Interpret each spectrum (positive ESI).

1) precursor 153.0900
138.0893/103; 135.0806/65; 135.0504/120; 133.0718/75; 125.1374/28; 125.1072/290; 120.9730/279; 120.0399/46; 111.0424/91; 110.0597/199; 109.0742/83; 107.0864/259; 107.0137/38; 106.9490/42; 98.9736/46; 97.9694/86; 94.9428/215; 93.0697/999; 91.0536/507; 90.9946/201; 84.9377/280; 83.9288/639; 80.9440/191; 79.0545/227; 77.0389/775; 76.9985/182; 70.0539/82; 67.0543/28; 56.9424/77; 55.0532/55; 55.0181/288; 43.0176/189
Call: Ion formula probably C9H13O2+. Confidence 0.57.
Annotated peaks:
- m/z 135.0806 C9H11O+ (H2O lost)
- m/z 107.0864 C8H11+ (CH2O2 lost)
- m/z 93.0697 C7H9+ (C2H4O2 lost)
- m/z 91.0536 C7H7+ (C2H6O2 lost)
- m/z 79.0545 C6H7+ (C3H6O2 lost)
- m/z 77.0389 C6H5+ (C3H8O2 lost)
- m/z 55.0532 C4H7+ (C5H6O2 lost)
- m/z 55.0181 C3H3O+ (C6H10O lost)
- m/z 43.0176 C2H3O+

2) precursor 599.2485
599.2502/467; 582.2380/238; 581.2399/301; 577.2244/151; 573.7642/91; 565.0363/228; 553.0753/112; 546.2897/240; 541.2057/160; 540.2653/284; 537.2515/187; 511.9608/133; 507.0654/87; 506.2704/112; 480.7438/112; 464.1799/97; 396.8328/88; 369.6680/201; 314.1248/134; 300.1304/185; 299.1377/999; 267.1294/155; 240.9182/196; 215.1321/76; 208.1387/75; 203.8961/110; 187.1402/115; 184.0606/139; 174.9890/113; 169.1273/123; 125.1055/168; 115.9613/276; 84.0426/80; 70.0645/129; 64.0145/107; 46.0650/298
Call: Ion formula probably C33H35N4O7+. Class: Tetrapyrroles and derivatives. Confidence 0.63.
Annotated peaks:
- m/z 599.2502 C33H35N4O7+ (precursor)
- m/z 581.2399 C33H33N4O6+ (H2O lost)
- m/z 541.2057 C30H29N4O6+ (C3H6O lost)
- m/z 537.2515 C32H33N4O4+ (CH2O3 lost)
- m/z 464.1799 C25H26N3O6+
- m/z 314.1248 C14H20NO7+
- m/z 300.1304 C13H20N2O6+•
- m/z 299.1377 C17H19N2O3+
- m/z 267.1294 C8H19N4O6+
- m/z 184.0606 C8H10NO4+
- m/z 70.0645 C4H8N+
- m/z 46.0650 C2H8N+

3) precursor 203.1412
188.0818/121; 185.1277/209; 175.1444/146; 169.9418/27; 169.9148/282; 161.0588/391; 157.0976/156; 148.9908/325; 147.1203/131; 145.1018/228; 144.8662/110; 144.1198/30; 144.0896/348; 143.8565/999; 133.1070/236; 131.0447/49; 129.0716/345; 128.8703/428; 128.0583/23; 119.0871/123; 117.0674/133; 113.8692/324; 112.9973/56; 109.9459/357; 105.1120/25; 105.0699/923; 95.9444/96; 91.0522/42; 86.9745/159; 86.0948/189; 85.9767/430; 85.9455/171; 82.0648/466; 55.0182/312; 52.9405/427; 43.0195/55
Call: Fragments with one fitting formula: 145.1018 C11H13+, 105.0699 C8H9+, 55.0182 C3H3O+.

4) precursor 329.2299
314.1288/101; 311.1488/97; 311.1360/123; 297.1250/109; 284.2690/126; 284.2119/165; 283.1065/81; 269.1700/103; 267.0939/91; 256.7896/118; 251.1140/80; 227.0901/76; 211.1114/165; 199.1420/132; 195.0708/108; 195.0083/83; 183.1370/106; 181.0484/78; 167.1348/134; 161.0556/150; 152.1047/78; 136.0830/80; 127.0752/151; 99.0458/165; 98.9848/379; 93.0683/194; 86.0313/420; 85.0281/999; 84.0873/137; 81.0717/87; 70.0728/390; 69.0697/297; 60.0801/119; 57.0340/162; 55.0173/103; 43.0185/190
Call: Fragments with one fitting formula: 85.0281 C4H5O2+, 69.0697 C5H9+, 60.0801 C3H10N+, 57.0340 C3H5O+, 55.0173 C3H3O+, 43.0185 C2H3O+.

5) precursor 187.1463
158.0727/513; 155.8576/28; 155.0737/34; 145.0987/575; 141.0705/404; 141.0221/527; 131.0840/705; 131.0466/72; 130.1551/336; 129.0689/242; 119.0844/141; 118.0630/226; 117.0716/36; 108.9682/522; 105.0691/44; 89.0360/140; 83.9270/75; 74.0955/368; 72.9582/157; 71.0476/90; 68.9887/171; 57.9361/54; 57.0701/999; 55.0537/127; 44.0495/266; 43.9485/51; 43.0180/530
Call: Precursor loses C3H6 to 145.0987, C4H8 to 131.0840, C5H8 to 119.0844. Fragments with one fitting formula: 57.0701 C4H9+, 55.0537 C4H7+, 43.0180 C2H3O+.

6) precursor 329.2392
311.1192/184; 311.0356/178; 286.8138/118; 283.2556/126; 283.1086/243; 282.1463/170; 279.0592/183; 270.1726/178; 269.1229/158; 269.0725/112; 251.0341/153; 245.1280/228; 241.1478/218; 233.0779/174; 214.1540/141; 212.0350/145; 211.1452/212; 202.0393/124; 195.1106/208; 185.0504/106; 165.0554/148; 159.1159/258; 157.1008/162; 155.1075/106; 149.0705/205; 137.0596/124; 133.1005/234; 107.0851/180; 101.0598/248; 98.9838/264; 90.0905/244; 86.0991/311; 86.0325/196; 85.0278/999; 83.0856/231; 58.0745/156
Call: Fragments with one fitting formula: 107.0851 C8H11+, 90.0905 C4H12NO+, 85.0278 C4H5O2+, 83.0856 C6H11+.

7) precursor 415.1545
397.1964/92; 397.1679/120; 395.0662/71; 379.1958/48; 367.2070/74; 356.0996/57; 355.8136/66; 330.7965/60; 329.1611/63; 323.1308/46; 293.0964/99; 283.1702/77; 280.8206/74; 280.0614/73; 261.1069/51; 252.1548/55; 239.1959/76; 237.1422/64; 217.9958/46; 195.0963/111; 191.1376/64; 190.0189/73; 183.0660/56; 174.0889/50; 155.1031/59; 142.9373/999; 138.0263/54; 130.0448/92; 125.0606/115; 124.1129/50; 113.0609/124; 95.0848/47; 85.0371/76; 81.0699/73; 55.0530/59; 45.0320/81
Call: Fragments with one fitting formula: 125.0606 C7H9O2+, 81.0699 C6H9+, 55.0530 C4H7+.

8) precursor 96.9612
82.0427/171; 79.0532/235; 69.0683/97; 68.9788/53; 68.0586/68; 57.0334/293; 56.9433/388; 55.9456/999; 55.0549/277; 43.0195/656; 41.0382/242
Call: Unassigned.

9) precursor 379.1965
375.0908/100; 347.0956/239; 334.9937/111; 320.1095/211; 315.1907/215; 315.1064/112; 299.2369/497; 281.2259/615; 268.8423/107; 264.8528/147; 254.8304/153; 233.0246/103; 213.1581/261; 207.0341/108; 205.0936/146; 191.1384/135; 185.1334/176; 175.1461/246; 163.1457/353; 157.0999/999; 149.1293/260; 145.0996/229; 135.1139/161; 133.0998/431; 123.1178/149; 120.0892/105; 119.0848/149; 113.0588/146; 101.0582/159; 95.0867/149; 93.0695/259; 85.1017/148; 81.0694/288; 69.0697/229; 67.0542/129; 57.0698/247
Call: Fragments with one fitting formula: 123.1178 C9H15+, 93.0695 C7H9+, 85.1017 C6H13+, 81.0694 C6H9+, 69.0697 C5H9+, 67.0542 C5H7+, 57.0698 C4H9+.

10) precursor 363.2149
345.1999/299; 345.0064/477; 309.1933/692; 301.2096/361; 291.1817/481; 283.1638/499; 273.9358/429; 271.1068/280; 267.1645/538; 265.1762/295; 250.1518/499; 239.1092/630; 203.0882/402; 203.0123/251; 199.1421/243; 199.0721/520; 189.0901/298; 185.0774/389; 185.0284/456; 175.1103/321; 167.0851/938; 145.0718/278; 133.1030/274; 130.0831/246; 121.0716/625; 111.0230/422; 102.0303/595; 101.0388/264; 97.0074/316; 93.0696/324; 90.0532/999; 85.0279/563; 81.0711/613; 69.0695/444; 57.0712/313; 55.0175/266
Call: Fragments with one fitting formula: 101.0388 C8H5+, 93.0696 C7H9+, 85.0279 C4H5O2+, 69.0695 C5H9+, 55.0175 C3H3O+.

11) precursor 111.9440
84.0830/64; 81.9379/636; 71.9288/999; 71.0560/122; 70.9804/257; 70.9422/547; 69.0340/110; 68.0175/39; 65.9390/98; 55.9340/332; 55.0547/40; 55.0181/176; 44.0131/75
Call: Likely inorganic or metal-containing ion. Confidence 0.80.

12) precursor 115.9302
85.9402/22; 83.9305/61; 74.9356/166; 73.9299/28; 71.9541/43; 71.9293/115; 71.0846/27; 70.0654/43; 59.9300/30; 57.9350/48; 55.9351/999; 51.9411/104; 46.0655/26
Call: Likely inorganic or metal-containing ion. Confidence 0.80.

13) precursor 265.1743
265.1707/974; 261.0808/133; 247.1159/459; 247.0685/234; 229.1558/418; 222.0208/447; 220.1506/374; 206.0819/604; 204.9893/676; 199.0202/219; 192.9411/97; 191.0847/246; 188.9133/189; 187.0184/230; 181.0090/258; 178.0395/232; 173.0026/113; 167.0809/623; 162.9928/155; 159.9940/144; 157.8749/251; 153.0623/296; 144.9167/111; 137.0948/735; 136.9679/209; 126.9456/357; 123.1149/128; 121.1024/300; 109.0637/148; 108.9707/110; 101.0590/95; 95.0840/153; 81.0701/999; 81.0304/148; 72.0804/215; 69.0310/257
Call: Fragments with one fitting formula: 81.0701 C6H9+, 72.0804 C4H10N+.

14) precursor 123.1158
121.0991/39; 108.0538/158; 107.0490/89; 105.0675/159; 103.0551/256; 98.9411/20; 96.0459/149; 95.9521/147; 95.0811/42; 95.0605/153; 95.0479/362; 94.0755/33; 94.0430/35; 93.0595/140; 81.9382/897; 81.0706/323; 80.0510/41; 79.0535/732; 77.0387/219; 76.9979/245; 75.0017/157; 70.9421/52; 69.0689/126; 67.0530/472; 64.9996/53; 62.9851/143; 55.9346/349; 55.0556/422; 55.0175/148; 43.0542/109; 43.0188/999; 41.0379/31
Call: Precursor loses C4H8 to 67.0530. Fragments with one fitting formula: 81.0706 C6H9+, 69.0689 C5H9+, 43.0542 C3H7+.

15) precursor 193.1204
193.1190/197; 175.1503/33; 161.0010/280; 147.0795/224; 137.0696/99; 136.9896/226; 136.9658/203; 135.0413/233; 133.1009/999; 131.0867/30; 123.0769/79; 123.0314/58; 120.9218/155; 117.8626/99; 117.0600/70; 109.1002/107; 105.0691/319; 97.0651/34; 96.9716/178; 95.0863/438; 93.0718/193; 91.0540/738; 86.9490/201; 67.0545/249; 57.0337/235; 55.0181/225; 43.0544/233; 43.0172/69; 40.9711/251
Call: Ion formula probably C10H18NaO2+. Confidence 0.66.
Annotated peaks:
- m/z 193.1190 C10H18NaO2+ (precursor)
- m/z 135.0413 C6H8NaO2+ (C4H10 lost)
- m/z 133.1009 C10H13+ (H5NaO2 lost)
- m/z 123.0769 C6H12NaO+ (C4H6O lost)
- m/z 109.1002 C8H13+ (C2H5NaO2 lost)
- m/z 105.0691 C8H9+ (C2H9NaO2 lost)
- m/z 95.0863 C7H11+ (C3H7NaO2 lost)
- m/z 91.0540 C7H7+
- m/z 67.0545 C5H7+
- m/z 57.0337 C3H5O+
- m/z 55.0181 C3H3O+
- m/z 43.0544 C3H7+
- m/z 43.0172 C2H3O+
Structure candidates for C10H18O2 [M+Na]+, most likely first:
- 2-Octenyl acetate, CCCCCC=CCOC(C)=O 6%
- 3-acetyloctanal, CCCCCC(CC=O)C(C)=O 4%
- C=CC1(C)CCC(C(C)(C)O)O1 3%
- not listed 87%

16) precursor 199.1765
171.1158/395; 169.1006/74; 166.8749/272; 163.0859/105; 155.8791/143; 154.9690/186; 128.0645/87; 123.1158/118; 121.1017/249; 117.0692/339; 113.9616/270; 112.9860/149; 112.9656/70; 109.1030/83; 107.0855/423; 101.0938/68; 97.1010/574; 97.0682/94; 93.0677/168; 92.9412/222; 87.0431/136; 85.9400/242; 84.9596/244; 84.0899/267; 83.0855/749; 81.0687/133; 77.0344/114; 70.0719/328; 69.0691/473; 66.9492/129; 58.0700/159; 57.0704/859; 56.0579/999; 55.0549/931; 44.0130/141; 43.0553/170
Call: Not annotated.

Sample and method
Organism: Homo sapiens
Acquired on: 6545 Q-TOF LC/MS
Dataset: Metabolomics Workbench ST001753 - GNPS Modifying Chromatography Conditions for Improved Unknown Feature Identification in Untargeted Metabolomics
